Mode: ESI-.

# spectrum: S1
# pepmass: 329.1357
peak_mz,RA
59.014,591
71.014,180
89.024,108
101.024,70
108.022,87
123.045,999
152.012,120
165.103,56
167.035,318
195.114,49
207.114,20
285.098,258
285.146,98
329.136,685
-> Tentative composition C14H21N2O7-. Estimated probability 0.63. CE 27.5.
Annotated peaks: 59.014 = C2H3O2- | 71.014 = C3H3O2- | 89.024 = C3H5O3- | 101.024 = C4H5O3- | 123.045 = C7H7O2- | 152.012 = C7H4O4-• | 165.103 = C9H13N2O- | 167.035 = C8H7O4- | 195.114 = C10H15N2O2- | 285.098 = C13H17O7- loss of CH4N2 | 285.146 = C13H21N2O5- loss of CO2 | 329.136 = precursor

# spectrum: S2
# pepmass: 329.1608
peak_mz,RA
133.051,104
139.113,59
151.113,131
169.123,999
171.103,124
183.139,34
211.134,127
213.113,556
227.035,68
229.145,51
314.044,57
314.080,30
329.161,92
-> Tentative composition C16H25O7-. Estimated probability 0.86. CE 27.5.
Annotated peaks: 133.051 = C5H9O4- | 139.113 = C9H15O- | 151.113 = C10H15O- | 169.123 = C10H17O2- | 171.103 = C9H15O3- | 211.134 = C12H19O3- | 213.113 = C11H17O4- | 229.145 = C12H21O4- | 329.161 = precursor

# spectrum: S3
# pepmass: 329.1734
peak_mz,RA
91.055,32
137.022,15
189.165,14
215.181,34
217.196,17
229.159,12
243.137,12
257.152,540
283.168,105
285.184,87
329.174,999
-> Losses from the precursor: CO2 to 285.184, CH2O2 to 283.168. By mass alone: 91.055 C7H7-. No formula scored well. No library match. CE 27.5.

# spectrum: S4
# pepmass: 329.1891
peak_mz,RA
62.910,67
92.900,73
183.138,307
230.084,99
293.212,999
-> Likely formula C18H30O3 ([M+Cl]-, ion C18H30ClO3-). Estimated probability 0.72. CE 27.5.
Annotated peaks: 183.138 = C11H19O2- | 293.212 = C18H29O3- loss of HCl

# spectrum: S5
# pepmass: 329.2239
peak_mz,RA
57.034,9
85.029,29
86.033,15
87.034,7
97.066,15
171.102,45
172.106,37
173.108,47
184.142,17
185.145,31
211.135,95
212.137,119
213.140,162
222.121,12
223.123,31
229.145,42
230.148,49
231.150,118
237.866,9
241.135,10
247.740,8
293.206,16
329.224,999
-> By mass alone: 97.066 C6H9O-, 85.029 C4H5O2-, 57.034 C3H5O-. No formula scored well. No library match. CE 27.5.

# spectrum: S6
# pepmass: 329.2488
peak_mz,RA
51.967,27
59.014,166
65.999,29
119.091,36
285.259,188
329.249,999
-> Likely the lipid FA 22:5 (C22H34O2, [M-H]-). Estimated probability 0.85. CE 27.5.
Annotated peaks: 59.014 = C2H3O2- | 285.259 = C21H33- loss of CO2 | 329.249 = precursor

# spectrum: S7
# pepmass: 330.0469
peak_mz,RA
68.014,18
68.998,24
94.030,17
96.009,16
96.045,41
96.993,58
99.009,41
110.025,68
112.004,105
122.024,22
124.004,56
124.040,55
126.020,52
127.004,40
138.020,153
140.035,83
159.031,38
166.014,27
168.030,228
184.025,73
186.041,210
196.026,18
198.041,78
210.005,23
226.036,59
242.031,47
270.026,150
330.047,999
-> Losses from the precursor: C2H4O2 to 270.026. Tentative formulas, best first: C12H12NO10- (100% of fragment height). The first would be C12H13NO10 as [M-H]-. If C12H12NO10-: assigned ions: 270.026 C10H8NO8-, 242.031 C9H8NO7-, 226.036 C9H8NO6-, 198.041 C8H8NO5-, 196.026 C8H6NO5-, 186.041 C7H8NO5-, 184.025 C7H6NO5-, 168.030 C7H6NO4-, 166.014 C7H4NO4-, 159.031 C6H7O5-, 140.035 C6H6NO3-, 138.020 C6H4NO3-, 127.004 C5H3O4-, 126.020 C5H4NO3-, 124.040 C6H6NO2-, 122.024 C6H4NO2-, 112.004 C4H2NO3-, 110.025 C5H4NO2-, 99.009 C4H3O3-, 96.993 C4HO3-, 96.045 C5H6NO-, 96.009 C4H2NO2-, 94.030 C5H4NO-, 68.998 C3HO2-, 68.014 C3H2NO-. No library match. CE 27.5.

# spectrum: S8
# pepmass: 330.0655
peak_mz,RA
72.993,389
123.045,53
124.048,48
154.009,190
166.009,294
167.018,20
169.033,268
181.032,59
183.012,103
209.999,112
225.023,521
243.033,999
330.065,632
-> Likely formula C13H17NO7S ([M-H]-, ion C13H16NO7S-). Estimated probability 0.80. CE 27.5.
Annotated peaks: 72.993 = C2HO3- | 123.045 = C7H7O2- | 154.009 = C7H6O2S-• | 166.009 = C8H6O2S-• | 169.033 = C8H9O2S- | 183.012 = C8H7O3S- | 209.999 = C9H6O4S-• | 225.023 = C10H9O4S- | 243.033 = C10H11O5S- loss of C3H5NO2 | 330.065 = precursor

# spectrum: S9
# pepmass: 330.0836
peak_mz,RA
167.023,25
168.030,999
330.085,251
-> Likely formula C13H17NO9 ([M-H]-, ion C13H16NO9-). Estimated probability 0.71. CE 27.5.
Ranked candidates for C13H17NO9 [M-H]-: COC(=O)c1cncc(O)c1OC1OC(CO)C(O)C(O)C1O (24%) | not listed (76%)
Annotated peaks: 168.030 = C7H6NO4- | 330.085 = precursor

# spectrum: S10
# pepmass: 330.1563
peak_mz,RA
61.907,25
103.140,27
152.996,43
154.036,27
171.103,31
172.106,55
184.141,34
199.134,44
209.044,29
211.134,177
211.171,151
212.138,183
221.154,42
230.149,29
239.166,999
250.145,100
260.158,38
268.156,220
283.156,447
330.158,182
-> Tentative formulas, best first: C15H24NO7- (68% of fragment height). The first would be C15H25NO7 as [M-H]-. If C15H24NO7-: peaks explained: 268.156 C14H22NO4-, 250.145 C14H20NO3-, 239.166 C14H23O3-, 221.154 C14H21O2-, 211.171 C13H23O2-, 211.134 C12H19O3-, 199.134 C11H19O3-. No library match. CE 27.5.

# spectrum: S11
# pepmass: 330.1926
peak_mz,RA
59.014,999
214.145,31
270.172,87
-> Likely formula C16H29NO6 ([M-H]-, ion C16H28NO6-). Estimated probability 0.80. CE 27.5.
Annotated peaks: 59.014 = C2H3O2- | 270.172 = C14H24NO4- loss of C2H4O2

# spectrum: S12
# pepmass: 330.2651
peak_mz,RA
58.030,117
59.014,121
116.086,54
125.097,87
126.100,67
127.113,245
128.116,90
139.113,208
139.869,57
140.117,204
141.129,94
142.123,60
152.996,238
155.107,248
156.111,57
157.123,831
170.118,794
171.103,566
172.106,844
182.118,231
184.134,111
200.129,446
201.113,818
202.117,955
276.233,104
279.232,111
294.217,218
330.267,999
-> Tentative composition C18H36NO4-. Estimated probability 0.70. CE 27.5.
Annotated peaks: 58.030 = C2H4NO- | 59.014 = C2H3O2- | 125.097 = C8H13O- | 127.113 = C8H15O- | 139.113 = C9H15O- | 141.129 = C9H17O- | 155.107 = C9H15O2- | 157.123 = C9H17O2- | 170.118 = C9H16NO2- | 171.103 = C9H15O3- | 184.134 = C10H18NO2- | 200.129 = C10H18NO3- | 201.113 = C10H17O4- | 276.233 = C18H30NO- loss of 3 H2O | 330.267 = precursor

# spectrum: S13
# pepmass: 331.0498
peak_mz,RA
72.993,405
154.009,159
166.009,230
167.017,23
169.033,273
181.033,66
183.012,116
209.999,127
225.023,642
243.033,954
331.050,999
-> Tentative formulas, best first: C13H15O8S- (98% of fragment height). The first would be C13H16O8S as [M-H]-. If C13H15O8S-: main product ions: 243.033 C10H11O5S-, 225.023 C10H9O4S-, 183.012 C8H7O3S-, 181.033 C9H9O2S-, 169.033 C8H9O2S-, 72.993 C2HO3-. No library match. CE 27.5.

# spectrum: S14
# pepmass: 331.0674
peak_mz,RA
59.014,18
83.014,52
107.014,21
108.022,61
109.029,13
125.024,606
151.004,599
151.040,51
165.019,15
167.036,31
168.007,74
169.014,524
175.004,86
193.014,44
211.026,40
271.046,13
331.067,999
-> [M-H]- of C13H16O10; a weak lead is O=C(O)c1c(O)cc(OC2OC(CO)C(O)C(O)C2O)cc1O or something close to it. Estimated probability 0.52. CE 27.5.
Ranked candidates for C13H16O10 [M-H]-: O=C(O)c1c(O)cc(OC2OC(CO)C(O)C(O)C2O)cc1O (18%) | O=C(O)c1c(O)cc(O)cc1OC1OC(CO)C(O)C(O)C1O (5%) | not listed (77%)
Annotated peaks: 83.014 = C4H3O2- | 108.022 = C6H4O2-• | 125.024 = C6H5O3- | 151.040 = C8H7O3- | 167.036 = C8H7O4- | 168.007 = C7H4O5-• | 169.014 = C7H5O5- | 193.014 = C9H5O5- | 211.026 = C9H7O6- | 331.067 = precursor

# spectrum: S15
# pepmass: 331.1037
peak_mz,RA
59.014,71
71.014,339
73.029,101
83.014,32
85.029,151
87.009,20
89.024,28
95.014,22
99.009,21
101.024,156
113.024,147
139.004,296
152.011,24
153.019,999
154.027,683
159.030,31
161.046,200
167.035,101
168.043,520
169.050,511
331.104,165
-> [M-H]- of C14H20O9; a weak lead is Koaburaside, COc1cc(OC2OC(CO)C(O)C(O)C2O)cc(OC)c1O or something close to it. Likely class: Organooxygen compounds. Estimated probability 0.51. CE 27.5.
Ranked candidates for C14H20O9 [M-H]-: Koaburaside, COc1cc(OC2OC(CO)C(O)C(O)C2O)cc(OC)c1O (41%) | Leonuriside A, COc1cc(O)cc(OC)c1OC1OC(CO)C(O)C(O)C1O (7%) | not listed (52%)
Annotated peaks: 59.014 = C2H3O2- | 71.014 = C3H3O2- | 73.029 = C3H5O2- | 85.029 = C4H5O2- | 101.024 = C4H5O3- | 113.024 = C5H5O3- | 153.019 = C7H5O4- | 154.027 = C7H6O4-• | 161.046 = C6H9O5- | 167.035 = C8H7O4- | 168.043 = C8H8O4-• | 169.050 = C8H9O4- | 331.104 = precursor

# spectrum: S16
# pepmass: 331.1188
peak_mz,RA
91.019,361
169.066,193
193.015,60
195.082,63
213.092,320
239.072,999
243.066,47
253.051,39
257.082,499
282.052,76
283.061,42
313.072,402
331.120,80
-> Tentative composition C18H19O6-. Estimated probability 0.87. CE 27.5.
Annotated peaks: 169.066 = C12H9O- | 193.015 = C9H5O5- | 195.082 = C14H11O- | 213.092 = C14H13O2- | 239.072 = C15H11O3- loss of C3H8O3 | 243.066 = C14H11O4- loss of C4H8O2 | 257.082 = C15H13O4- loss of C3H6O2 | 283.061 = C16H11O5- loss of C2H8O | 331.120 = precursor

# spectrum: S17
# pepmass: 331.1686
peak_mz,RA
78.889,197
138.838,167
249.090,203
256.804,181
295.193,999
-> Tentative composition C17H28ClO4-. Estimated probability 0.79. CE 27.5.
Annotated peaks: 249.090 = C11H18ClO4- loss of C6H10 | 295.193 = C17H27O4- loss of HCl

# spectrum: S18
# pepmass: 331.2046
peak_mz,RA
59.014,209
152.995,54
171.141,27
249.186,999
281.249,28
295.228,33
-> By mass alone: 59.014 C2H3O2-. Tentative formulas, best first: C17H32O4P- (66% of fragment height). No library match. CE 27.5.

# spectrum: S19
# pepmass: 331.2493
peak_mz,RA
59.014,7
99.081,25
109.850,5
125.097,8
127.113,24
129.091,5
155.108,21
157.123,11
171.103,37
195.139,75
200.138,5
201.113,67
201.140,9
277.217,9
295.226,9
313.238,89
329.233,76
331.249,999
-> Likely formula C18H36O5 ([M-H]-, ion C18H35O5-). Likely class: Fatty Acyls. Estimated probability 0.96. CE 27.5.
Ranked candidates for C18H36O5 [M-H]-: 9,10,13-trihydroxystearic acid, CCCCCC(O)CCC(O)C(O)CCCCCCCC(=O)O (30%) | 9,10,12-trihydroxyoctadecanoic acid, CCCCCCC(O)CC(O)C(O)CCCCCCCC(=O)O (3%) | 9,12,13-trihydroxyoctadecanoic acid, CCCCCC(O)C(O)CCC(O)CCCCCCCC(=O)O (in silico) (3%) | not listed (64%)
Annotated peaks: 59.014 = C2H3O2- | 99.081 = C6H11O- | 125.097 = C8H13O- | 127.113 = C8H15O- | 155.108 = C9H15O2- | 157.123 = C9H17O2- | 171.103 = C9H15O3- | 201.113 = C10H17O4- | 277.217 = C18H29O2- loss of 3 H2O | 313.238 = C18H33O4- loss of H2O | 331.249 = precursor

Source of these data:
Organism listed for the study: Coptis chinensis
Mass spectrometer: Q Exactive
Study: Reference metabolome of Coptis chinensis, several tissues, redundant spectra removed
